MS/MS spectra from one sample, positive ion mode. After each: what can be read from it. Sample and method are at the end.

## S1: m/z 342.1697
(342.1698,999) = C20H24NO4+ (precursor) | (299.1276,17) | (297.1122,361) = C18H17O4+ (loss of C2H7N) | (282.0883,112) = C17H14O4+• | (265.0858,361) = C17H13O3+ (loss of C3H11NO) | (237.0906,100) = C16H13O2+ | (219.0805,28) | (209.0963,35) = C15H13O+ | (192.1011,56) = C11H14NO2+ | (58.0661,544) = C3H8N+
Identity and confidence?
Composition C20H24NO4+; not identified further. Likely class: Aporphines. Confidence 1.00. CE 27.5.
Structure candidates for C20H23NO4 [M+H]+, most likely first: Magnoflorine, COc1cc2c3c(c1[O-])-c1c(ccc(OC)c1O)CC3[N+](C)(C)CC2, p=0.30; not listed, p=0.70

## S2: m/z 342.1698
(342.1700,999) = C20H24NO4+ (precursor) | (299.1292,40) = C18H19O4+ (loss of C2H5N) | (297.1121,394) = C18H17O4+ (loss of C2H7N) | (282.0885,165) = C17H14O4+• | (265.0859,450) = C17H13O3+ (loss of C3H11NO) | (237.0907,128) = C16H13O2+ | (222.0677,33) | (219.0808,42) | (207.0809,31) = C15H11O+ | (191.0849,25) = C15H11+ | (58.0661,599) = C3H8N+
Best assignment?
Composition C20H24NO4+; not identified further. Likely class: Aporphines. Confidence 1.00. CE 27.5.
Structure candidates for C20H23NO4 [M+H]+, most likely first: Magnoflorine, COc1cc2c3c(c1[O-])-c1c(ccc(OC)c1O)CC3[N+](C)(C)CC2, p=0.30; not listed, p=0.70

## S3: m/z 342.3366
(342.3367,468) = C21H44NO2+ (precursor) | (283.2632,999) = C18H35O2+ (loss of C3H9N) | (71.0863,42) = C5H11+ | (57.0708,57) = C4H9+
Best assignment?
Likely hexadecanoylcholine, CCCCCCCCCCCCCCCC(=O)OCC[N+](C)(C)C or a close isomer (C21H44NO2, [M]+). Likely class: Organonitrogen compounds. Confidence 0.71. CE 27.5.
Structure candidates for C21H44NO2 [M]+, most likely first: hexadecanoylcholine, CCCCCCCCCCCCCCCC(=O)OCC[N+](C)(C)C, p=0.71; not listed, p=0.29

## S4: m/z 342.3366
(342.3367,443) = C21H44NO2+ (precursor) | (283.2632,999) = C18H35O2+ (loss of C3H9N) | (57.0708,55) = C4H9+
Best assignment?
Likely hexadecanoylcholine, CCCCCCCCCCCCCCCC(=O)OCC[N+](C)(C)C or a close isomer (C21H44NO2, [M]+). Likely class: Organonitrogen compounds. Confidence 0.71. CE 27.5.
Structure candidates for C21H44NO2 [M]+, most likely first: hexadecanoylcholine, CCCCCCCCCCCCCCCC(=O)OCC[N+](C)(C)C, p=0.71; not listed, p=0.29

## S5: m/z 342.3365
(342.3365,459) = C21H44NO2+ (precursor) | (283.2630,999) = C18H35O2+ (loss of C3H9N) | (71.0862,32) | (57.0708,56) = C4H9+
Annotation?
Likely hexadecanoylcholine, CCCCCCCCCCCCCCCC(=O)OCC[N+](C)(C)C or a close isomer (C21H44NO2, [M]+). Likely class: Organonitrogen compounds. Confidence 0.71. CE 27.5.
Structure candidates for C21H44NO2 [M]+, most likely first: hexadecanoylcholine, CCCCCCCCCCCCCCCC(=O)OCC[N+](C)(C)C, p=0.71; not listed, p=0.29

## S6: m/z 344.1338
(344.1314,147) = C15H22NO8+ (precursor) | (326.1230,999) = C15H20NO7+ (loss of H2O) | (326.0838,33) | (308.1124,213) = C15H18NO6+ (loss of 2 H2O) | (280.1176,327) = C14H18NO5+ (loss of CH2O2 + H2O) | (262.1075,69) = C14H16NO4+ (loss of CH6O4) | (214.0863,60) = C13H12NO2+ | (194.0813,90) = C10H12NO3+ | (182.0811,128) = C9H12NO3+ | (178.0858,33) | (165.0546,332) = C9H9O3+ | (161.0681,31) | (160.0756,58) = C10H10NO+ | (148.0757,517) = C9H10NO+ | (147.0442,143) = C9H7O2+ | (144.0656,74) = C6H10NO3+ | (138.0551,31) | (136.0758,283) = C8H10NO+ | (127.0390,81) = C6H7O3+ | (123.0441,198) = C7H7O2+ | (119.0493,106) = C8H7O+ | (107.0495,121) = C7H7O+ | (97.0287,129) = C5H5O2+ | (85.0290,33) | (69.0342,62) = C4H5O+
Best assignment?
Likely N-Fructosyl tyrosine, O=C(O)C(Cc1ccc(O)cc1)NCC1(O)OC(CO)C(O)C1O or a close isomer (C15H21NO8, [M+H]+). Likely class: Carboxylic acids and derivatives. Confidence 0.83. CE 27.5.
Structure candidates for C15H21NO8 [M+H]+, most likely first: N-(1-deoxy-fructopyranos-1-yl)-tyrosine betaine, O=C(O)C(Cc1ccc(O)cc1)NCC1(O)OCC(O)C(O)C1O, p=0.18; N-Fructosyl tyrosine, O=C(O)C(Cc1ccc(O)cc1)NCC1(O)OC(CO)C(O)C1O, p=0.17; O=C(O)C(Cc1ccc(O)cc1)NCC(=O)C(O)C(O)C(O)CO, p=0.03; not listed, p=0.62

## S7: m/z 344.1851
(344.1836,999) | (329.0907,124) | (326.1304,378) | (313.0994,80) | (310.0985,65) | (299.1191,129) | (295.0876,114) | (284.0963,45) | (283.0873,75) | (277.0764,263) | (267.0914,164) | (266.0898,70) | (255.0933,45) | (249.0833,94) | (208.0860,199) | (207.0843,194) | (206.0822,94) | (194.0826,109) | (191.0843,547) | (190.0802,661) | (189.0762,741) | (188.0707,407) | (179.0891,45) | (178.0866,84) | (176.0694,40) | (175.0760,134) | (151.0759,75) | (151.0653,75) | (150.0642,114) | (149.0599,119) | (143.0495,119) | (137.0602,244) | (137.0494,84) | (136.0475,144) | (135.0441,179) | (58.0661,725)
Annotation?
C20H26NO4+; most likely C20H26NO4 as [M]+. No structure assigned. CE 27.5.

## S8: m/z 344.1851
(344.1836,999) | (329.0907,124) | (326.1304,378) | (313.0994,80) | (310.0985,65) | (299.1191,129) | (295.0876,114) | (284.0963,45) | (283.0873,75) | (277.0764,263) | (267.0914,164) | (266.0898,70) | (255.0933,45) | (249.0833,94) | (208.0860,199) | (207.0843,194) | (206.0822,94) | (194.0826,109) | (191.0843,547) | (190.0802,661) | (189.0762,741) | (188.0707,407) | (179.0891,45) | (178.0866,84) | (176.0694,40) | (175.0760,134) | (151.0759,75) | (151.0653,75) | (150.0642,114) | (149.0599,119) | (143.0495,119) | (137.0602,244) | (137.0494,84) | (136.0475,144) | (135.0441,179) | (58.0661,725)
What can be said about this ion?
C20H26NO4+; most likely C20H26NO4 as [M]+. No structure assigned. CE 27.5.

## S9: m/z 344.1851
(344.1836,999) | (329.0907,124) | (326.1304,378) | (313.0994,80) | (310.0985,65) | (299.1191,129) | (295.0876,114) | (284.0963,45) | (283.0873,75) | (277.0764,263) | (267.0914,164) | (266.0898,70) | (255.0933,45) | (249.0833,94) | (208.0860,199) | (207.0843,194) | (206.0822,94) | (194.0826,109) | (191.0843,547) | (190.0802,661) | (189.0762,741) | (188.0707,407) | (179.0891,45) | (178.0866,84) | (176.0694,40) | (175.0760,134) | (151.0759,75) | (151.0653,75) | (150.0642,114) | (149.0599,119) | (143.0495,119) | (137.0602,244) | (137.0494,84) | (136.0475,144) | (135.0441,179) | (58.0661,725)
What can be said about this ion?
C20H26NO4+; most likely C20H26NO4 as [M]+. No structure assigned. CE 27.5.

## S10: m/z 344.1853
(344.1856,999) = C20H26NO4+ (precursor) | (329.1251,34) | (328.1164,39) | (327.2009,243) | (326.1377,35) | (312.0864,108) | (299.1279,74) = C18H19O4+ (loss of C2H7N) | (270.0758,38) | (268.0952,55) | (267.1012,25) | (240.1015,39) = C15H14NO2+ | (239.0912,42) | (208.0964,24) | (192.1021,37) = C11H14NO2+ | (191.0942,71) | (190.0859,94) = C11H12NO2+ | (189.0911,27) | (177.1123,31) | (177.0911,26) | (175.0755,180) = C11H11O2+ | (165.0547,30) | (151.0753,102) = C9H11O2+ | (147.0440,77) = C9H7O2+ | (143.0493,123) = C10H7O+ | (137.0598,261) = C8H9O2+ | (133.0861,100) | (123.0443,42) = C7H7O2+ | (116.0709,41) = C5H10NO2+ | (89.0603,267) | (58.0661,782) = C3H8N+
Identity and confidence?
Likely Tembetarine, COc1ccc(CC2c3cc(O)c(OC)cc3CC[N+]2(C)C)cc1O or a close isomer (C20H26NO4, [M]+). Likely class: Isoquinolines and derivatives. Confidence 0.83. CE 27.5.
Structure candidates for C20H26NO4 [M]+, most likely first: Tembetarine, COc1ccc(CC2c3cc(O)c(OC)cc3CC[N+]2(C)C)cc1O, p=0.08; COc1cc(CC2c3cc(O)c(OC)cc3CC[N+]2(C)C)ccc1O, p=0.08; COc1ccc(CC2c3cc(OC)c(O)cc3CC[N+]2(C)C)cc1O, p=0.03; not listed, p=0.81

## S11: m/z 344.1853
(344.1856,999) = C20H26NO4+ (precursor) | (329.1251,34) | (328.1164,39) | (327.2009,243) | (326.1377,35) | (312.0864,108) | (299.1279,74) = C18H19O4+ (loss of C2H7N) | (270.0758,38) | (268.0952,55) | (267.1012,25) | (240.1015,39) = C15H14NO2+ | (239.0912,42) | (208.0964,24) | (192.1021,37) = C11H14NO2+ | (191.0942,71) | (190.0859,94) = C11H12NO2+ | (189.0911,27) | (177.1123,31) | (177.0911,26) | (175.0755,180) = C11H11O2+ | (165.0547,30) | (151.0753,102) = C9H11O2+ | (147.0440,77) = C9H7O2+ | (143.0493,123) = C10H7O+ | (137.0598,261) = C8H9O2+ | (133.0861,100) | (123.0443,42) = C7H7O2+ | (116.0709,41) = C5H10NO2+ | (89.0603,267) | (58.0661,782) = C3H8N+
Annotation?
Likely Tembetarine, COc1ccc(CC2c3cc(O)c(OC)cc3CC[N+]2(C)C)cc1O or a close isomer (C20H26NO4, [M]+). Likely class: Isoquinolines and derivatives. Confidence 0.83. CE 27.5.
Structure candidates for C20H26NO4 [M]+, most likely first: Tembetarine, COc1ccc(CC2c3cc(O)c(OC)cc3CC[N+]2(C)C)cc1O, p=0.08; COc1cc(CC2c3cc(O)c(OC)cc3CC[N+]2(C)C)ccc1O, p=0.08; COc1ccc(CC2c3cc(OC)c(O)cc3CC[N+]2(C)C)cc1O, p=0.03; not listed, p=0.81

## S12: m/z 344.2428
(344.2433,71) = C18H34NO5+ (precursor) | (240.1964,31) | (212.1646,31) | (198.1488,999) = C11H20NO2+ | (170.1535,88) = C10H20NO+ | (153.1275,126) = C10H17O+ | (152.1434,208) = C10H18N+ | (135.1171,220) = C10H15+ | (111.0808,72) = C7H11O+ | (109.1014,31) | (107.0860,95) = C8H11+ | (97.0653,41) = C6H9O+ | (95.0860,70) = C7H11+ | (93.0704,85) = C7H9+ | (83.0861,71) = C6H11+ | (81.0705,113) = C6H9+ | (79.0548,39) | (71.0498,41) = C4H7O+ | (69.0707,82) = C5H9+
Annotation?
C18H34NO5+; most likely C18H33NO5 as [M+H]+. No structure assigned. Confidence 0.77. CE 27.5.

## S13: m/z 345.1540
(345.1508,267) = C16H25O8+ (precursor) | (330.0925,49) | (137.0599,70) = C8H9O2+ | (99.0445,413) = C5H7O2+ | (85.0655,999) = C5H9O+ | (85.0290,60) = C4H5O2+ | (81.0341,58) = C5H5O+ | (58.0660,89)
Identity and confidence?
Best ion formula, uncertain: C16H25O8+. Confidence 0.79. CE 27.5.

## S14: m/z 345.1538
(300.1204,264) = C14H20O7+• | (299.1182,96) | (285.0961,74) = C13H17O7+ (loss of C3H8O) | (268.0950,228) = C13H16O6+• | (267.0919,81) | (266.0883,58) | (176.0795,105) | (175.0752,70) = C11H11O2+ | (151.0756,75) = C9H11O2+ | (145.0496,60) = C6H9O4+ | (138.0632,114) | (137.0595,139) = C8H9O2+ | (127.0391,91) = C6H7O3+ | (99.0445,999) = C5H7O2+ | (97.0286,57) = C5H5O2+ | (85.0652,30) | (85.0291,217) = C4H5O2+ | (81.0341,162) = C5H5O+ | (69.0342,124) = C4H5O+ | (59.0694,200) | (58.0661,750) | (53.0395,58) = C4H5+
Best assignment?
Best ion formula, uncertain: C16H25O8+. Confidence 0.82. CE 27.5.

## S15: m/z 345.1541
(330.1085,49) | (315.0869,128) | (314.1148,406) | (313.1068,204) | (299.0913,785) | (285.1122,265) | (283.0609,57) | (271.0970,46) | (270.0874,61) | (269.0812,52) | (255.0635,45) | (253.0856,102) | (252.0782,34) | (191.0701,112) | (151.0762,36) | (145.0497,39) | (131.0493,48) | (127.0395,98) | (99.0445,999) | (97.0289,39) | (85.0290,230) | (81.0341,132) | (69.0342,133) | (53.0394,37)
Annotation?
Best ion formula, uncertain: C16H25O8+. CE 27.5.

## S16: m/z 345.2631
(345.2634,999) = C19H37O5+ (precursor) | (327.2514,352) | (315.0975,52) | (313.1080,192) | (285.1121,57) | (271.2255,264) | (267.0984,46) | (235.2044,121) | (225.0909,65) | (217.1953,136) = C16H25+ | (191.0708,69) | (135.1169,123) = C10H15+ | (133.1013,64) = C10H13+ | (131.0492,49) = C9H7O+ | (123.1168,60) = C9H15+ | (121.1015,148) = C9H13+ | (119.0857,43) = C9H11+ | (111.1171,57) = C8H15+ | (109.1012,277) = C8H13+ | (107.0862,72) = C8H11+ | (99.0811,144) = C6H11O+ | (99.0445,125) = C5H7O2+ | (97.1015,189) = C7H13+ | (95.0860,590) = C7H11+ | (93.0703,149) = C7H9+ | (91.0550,62) = C7H7+ | (85.0654,364) = C5H9O+ | (83.0861,334) = C6H11+ | (81.0705,543) = C6H9+ | (79.0547,104) = C6H7+ | (71.0863,345) = C5H11+ | (69.0707,615) = C5H9+ | (67.0551,325) = C5H7+ | (57.0708,343) = C4H9+ | (57.0343,176) = C3H5O+ | (55.0551,241) = C4H7+
Identity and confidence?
A weak lead: MG 16:1;O, C19H36O5, [M+H]+. Confidence 0.63. CE 27.5.

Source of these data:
Species named by the depositors: Coptis chinensis
MS platform: Q Exactive
Study: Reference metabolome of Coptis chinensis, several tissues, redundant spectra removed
